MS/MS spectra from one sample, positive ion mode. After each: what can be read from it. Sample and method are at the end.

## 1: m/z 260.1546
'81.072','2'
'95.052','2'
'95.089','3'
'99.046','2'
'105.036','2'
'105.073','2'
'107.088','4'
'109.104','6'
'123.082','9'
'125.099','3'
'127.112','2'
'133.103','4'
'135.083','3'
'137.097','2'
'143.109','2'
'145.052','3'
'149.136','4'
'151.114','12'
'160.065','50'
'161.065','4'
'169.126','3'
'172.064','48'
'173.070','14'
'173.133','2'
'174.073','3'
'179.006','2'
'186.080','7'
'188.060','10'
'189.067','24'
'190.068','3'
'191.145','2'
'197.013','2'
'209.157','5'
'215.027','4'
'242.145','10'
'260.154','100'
Losses from the precursor: H2O to 242.145. Small ions: 123.082 C8H11O+. Formula: undetermined. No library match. Observed at 201 s.

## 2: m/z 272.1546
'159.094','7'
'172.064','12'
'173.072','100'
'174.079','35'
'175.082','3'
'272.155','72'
Formula: undetermined. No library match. Observed at 214 s.

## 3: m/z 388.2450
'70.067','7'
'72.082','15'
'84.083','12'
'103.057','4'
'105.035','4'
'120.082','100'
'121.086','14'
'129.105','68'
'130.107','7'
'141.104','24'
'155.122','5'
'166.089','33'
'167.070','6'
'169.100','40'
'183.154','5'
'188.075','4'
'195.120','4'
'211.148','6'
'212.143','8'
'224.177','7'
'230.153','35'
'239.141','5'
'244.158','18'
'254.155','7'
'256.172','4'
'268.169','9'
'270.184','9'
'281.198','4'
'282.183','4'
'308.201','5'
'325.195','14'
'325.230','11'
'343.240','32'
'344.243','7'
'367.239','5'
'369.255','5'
Small ions: 84.083 C5H10N+, 72.082 C4H10N+. Formula: undetermined. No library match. Observed at 208 s.

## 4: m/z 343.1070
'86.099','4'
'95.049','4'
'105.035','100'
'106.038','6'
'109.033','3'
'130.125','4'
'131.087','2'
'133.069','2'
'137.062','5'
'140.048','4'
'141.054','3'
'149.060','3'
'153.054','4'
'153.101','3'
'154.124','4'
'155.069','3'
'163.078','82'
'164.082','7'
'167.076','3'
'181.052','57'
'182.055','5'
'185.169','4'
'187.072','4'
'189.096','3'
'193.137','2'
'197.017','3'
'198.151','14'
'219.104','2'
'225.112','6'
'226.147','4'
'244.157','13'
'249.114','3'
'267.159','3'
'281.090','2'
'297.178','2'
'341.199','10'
[M+H-H2O]+ of C15H20O10; a weak lead is COc1cc(C(=O)OCC2OC(O)C(O)C(O)C2O)cc(OC)c1O or something close to it. Observed at 199 s.
Chance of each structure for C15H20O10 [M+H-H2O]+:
  29% COc1cc(C(=O)OCC2OC(O)C(O)C(O)C2O)cc(OC)c1O
  8% Benzoic acid + 1O, 2MeO, O-Hex, COc1cc(C(=O)OC2OC(CO)C(O)C(O)C2O)cc(OC)c1O
  5% COc1cc(C(=O)OC2C(O)OC(CO)C(O)C2O)cc(OC)c1O
  4% COc1cc(C(=O)OC2C(O)C(O)OC(CO)C2O)cc(OC)c1O (in silico)
  54% not listed
Peak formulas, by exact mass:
  225.112 C12H17O4+
  181.052 C9H9O4+
  163.078 C10H11O2+
  105.035 C7H5O+

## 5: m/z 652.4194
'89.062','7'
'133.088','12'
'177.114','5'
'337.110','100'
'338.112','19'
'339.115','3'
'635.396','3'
Ion formula probably C28H62NO15+. Observed at 208 s.

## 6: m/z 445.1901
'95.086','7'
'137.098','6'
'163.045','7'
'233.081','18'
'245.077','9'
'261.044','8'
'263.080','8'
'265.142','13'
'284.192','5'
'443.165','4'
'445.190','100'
Formula candidates: C22H29N4O4S+ 0.19. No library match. Observed at 214 s.

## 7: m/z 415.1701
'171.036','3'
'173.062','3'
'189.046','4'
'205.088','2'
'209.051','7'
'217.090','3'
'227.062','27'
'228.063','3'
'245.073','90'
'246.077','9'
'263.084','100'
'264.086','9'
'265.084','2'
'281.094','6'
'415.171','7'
Formula candidates: C22H27N2O4S+ 0.41. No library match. Observed at 212 s.

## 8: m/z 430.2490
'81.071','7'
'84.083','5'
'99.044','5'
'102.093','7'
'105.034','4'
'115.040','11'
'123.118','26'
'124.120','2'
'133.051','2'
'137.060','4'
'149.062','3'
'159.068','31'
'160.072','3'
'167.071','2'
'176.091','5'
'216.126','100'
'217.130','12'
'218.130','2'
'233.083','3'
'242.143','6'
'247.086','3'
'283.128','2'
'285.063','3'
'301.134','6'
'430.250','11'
Likely COC(=O)CCC(=O)OCCN1C(C)(C)CC(OC(=O)CCC(=O)OC)CC1(C)C (C21H35NO8, [M+H]+). Likely class: Carboxylic acids and derivatives. Observed at 206 s.
Chance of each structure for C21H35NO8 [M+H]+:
  77% COC(=O)CCC(=O)OCCN1C(C)(C)CC(OC(=O)CCC(=O)OC)CC1(C)C
  23% not listed
Peak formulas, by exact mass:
  216.126 C10H18NO4+
  176.091 C7H14NO4+
  123.118 C9H15+
  115.040 C5H7O3+
  105.034 C7H5O+
  102.093 C5H12NO+
  99.044 C5H7O2+
  84.083 C5H10N+ tetrahydropyridinium (piperidine type)
  81.071 C6H9+

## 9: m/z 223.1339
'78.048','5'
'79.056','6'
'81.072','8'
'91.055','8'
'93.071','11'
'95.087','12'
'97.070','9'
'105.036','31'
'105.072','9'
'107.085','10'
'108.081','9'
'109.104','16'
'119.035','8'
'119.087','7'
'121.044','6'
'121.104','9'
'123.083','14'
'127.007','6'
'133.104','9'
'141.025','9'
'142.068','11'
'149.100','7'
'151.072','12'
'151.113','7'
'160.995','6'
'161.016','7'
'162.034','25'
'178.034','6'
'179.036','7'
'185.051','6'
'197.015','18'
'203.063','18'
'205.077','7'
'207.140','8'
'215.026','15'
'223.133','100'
Ion formula probably C13H19O3+. A better scan would help confirm this. Some main peaks are unassigned, so the spectrum may be mixed. Observed at 203 s.

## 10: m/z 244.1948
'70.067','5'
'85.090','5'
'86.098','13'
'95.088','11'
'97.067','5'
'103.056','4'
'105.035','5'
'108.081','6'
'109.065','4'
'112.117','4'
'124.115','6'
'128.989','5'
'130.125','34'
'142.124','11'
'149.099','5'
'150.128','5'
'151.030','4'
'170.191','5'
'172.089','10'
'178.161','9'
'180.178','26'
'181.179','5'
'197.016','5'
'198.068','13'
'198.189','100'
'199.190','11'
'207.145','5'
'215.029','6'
Losses from the precursor: CH2O2 to 198.189, CH2O2 + H2O to 180.178. Small ions: 170.191 C11H24N+, 86.098 C5H12N+, 70.067 C4H8N+. Formula: undetermined. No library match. Observed at 209 s.

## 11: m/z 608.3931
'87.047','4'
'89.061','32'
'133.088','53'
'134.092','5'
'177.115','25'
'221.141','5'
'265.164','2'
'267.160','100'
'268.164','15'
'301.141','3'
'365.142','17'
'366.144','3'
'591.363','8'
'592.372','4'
Ion formula probably C26H58NO14+. A better scan would help confirm this. Observed at 203 s.
Peak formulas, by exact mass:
  591.363 C26H55O14+ loss of NH3
  267.160 C15H23O4+
  133.088 C6H13O3+
  89.061 C4H9O2+

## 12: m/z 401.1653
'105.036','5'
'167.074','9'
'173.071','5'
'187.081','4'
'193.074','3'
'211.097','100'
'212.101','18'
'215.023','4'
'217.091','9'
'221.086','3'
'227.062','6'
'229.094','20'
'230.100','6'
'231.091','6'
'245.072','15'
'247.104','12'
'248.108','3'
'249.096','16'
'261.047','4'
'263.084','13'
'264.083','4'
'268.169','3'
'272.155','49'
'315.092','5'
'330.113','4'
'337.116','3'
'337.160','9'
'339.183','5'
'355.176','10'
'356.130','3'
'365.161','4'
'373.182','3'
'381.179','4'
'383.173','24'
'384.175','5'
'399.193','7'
Formula candidates: C20H25N4O3S+ 0.16. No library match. Observed at 211 s.

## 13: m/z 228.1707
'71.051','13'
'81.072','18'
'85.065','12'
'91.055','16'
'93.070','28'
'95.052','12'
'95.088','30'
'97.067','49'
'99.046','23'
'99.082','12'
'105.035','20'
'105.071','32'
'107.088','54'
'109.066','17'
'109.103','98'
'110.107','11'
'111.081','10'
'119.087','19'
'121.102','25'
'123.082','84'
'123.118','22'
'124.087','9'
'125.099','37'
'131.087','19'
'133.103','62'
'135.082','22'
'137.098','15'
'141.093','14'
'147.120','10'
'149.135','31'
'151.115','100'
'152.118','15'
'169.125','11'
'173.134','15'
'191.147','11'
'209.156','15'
Likely formula C13H22O3 ([M+H]+, ion C13H23O3+). What was isolated is the M+1 isotope of that ion. Observed at 205 s.

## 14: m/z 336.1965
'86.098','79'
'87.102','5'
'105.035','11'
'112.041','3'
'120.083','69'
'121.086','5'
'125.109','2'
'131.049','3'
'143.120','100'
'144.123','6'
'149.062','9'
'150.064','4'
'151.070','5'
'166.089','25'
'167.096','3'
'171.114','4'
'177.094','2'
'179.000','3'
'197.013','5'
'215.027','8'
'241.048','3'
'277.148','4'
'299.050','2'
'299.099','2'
Likely formula C17H25N3O4 ([M+H]+, ion C17H26N3O4+). Observed at 201 s.
Chance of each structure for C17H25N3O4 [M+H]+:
  30% Gly-Leu-Phe, CC(C)CC(NC(=O)CN)C(=O)NC(Cc1ccccc1)C(=O)O
  17% Leu-Gly-Phe, CC(C)CC(N)C(=O)NCC(=O)NC(Cc1ccccc1)C(=O)O
  53% not listed
Peak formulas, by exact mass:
  171.114 C8H15N2O2+
  166.089 C9H12NO2+
  143.120 C7H15N2O+
  120.083 C8H10N+
  105.035 C7H5O+
  86.098 C5H12N+

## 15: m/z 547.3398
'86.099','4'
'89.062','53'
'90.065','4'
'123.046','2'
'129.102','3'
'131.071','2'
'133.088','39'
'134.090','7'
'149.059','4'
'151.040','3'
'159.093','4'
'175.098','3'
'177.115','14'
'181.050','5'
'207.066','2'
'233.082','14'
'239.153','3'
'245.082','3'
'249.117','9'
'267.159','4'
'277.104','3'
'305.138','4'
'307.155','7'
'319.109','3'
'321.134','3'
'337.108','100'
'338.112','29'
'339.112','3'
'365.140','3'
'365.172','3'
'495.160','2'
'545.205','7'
Ion formula probably C24H51O13+. A better scan would help confirm this. Some main peaks are unassigned, so the spectrum may be mixed. Observed at 198 s.

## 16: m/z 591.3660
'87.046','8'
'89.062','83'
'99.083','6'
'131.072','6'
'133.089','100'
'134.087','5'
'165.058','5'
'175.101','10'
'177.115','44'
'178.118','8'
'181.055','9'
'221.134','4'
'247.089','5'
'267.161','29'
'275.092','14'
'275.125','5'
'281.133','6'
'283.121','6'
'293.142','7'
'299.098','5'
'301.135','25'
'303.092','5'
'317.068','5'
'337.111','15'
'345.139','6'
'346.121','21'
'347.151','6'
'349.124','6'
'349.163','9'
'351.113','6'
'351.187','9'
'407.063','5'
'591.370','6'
Ion formula probably C26H55O14+. A better scan would help confirm this. Some main peaks are unassigned, so the spectrum may be mixed. Observed at 204 s.

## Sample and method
Organism: Homo sapiens
Mass spectrometer: maXis
Preparation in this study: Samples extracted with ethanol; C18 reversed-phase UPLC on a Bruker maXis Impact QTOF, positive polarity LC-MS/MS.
Method: C18 RP-UPLC maXis Impact positive mode
Material: oral cavity swab
Clinical group: healthy late preterm infant
